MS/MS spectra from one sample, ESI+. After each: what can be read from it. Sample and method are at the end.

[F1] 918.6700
918.6745 5 C46H96NO16+ precursor
281.2473 12 C18H33O2+
133.0861 6 C6H13O3+
131.0704 4 C6H11O3+
117.0911 5 C6H13O2+
89.0602 20 C4H9O2+
87.0446 100 C4H7O2+
85.1017 9 C6H13+
Likely formula C46H92O16 ([M+NH4]+, ion C46H96NO16+). (p = 0.76). tR 7.8 min.
Structure candidates for C46H92O16 [M+NH4]+, most likely first: CCCCCCCCCCCCCCCCCC(=O)OCCOCCOCCOCCOCCOCCOCCOCCOCCOCCOCCOCCOCCOCCO 0.13; CCCCCCCCCCCCCCCCOCCOCCOCCOCCOCCOCCOCCOCCOCCOCCOCCOCCOCCOCCOC(C)=O (in silico) 0.10; other 0.77

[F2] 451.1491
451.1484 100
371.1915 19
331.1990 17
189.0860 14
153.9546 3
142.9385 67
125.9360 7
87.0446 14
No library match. No formula scored well. Losses from the precursor: SO3 to 371.1915. Low-mass fragments fit 87.0446 C4H7O2+. tR 7.6 min.

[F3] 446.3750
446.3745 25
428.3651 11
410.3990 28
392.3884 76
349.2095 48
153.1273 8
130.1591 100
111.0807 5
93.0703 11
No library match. No formula scored well. Losses from the precursor: H2O to 428.3651, HCl to 410.3990. Low-mass fragments fit 130.1591 C8H20N+. tR 7.7 min.

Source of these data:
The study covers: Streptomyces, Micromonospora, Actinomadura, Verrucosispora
Mass spectrometer: Q Exactive
Sample metadata: strain: PTE-009; method: Q Exactive, C18, positive mode; medium: medium A1; time: 7 days; material: bacterial culture crude extract; extract: ethyl acetate
Study: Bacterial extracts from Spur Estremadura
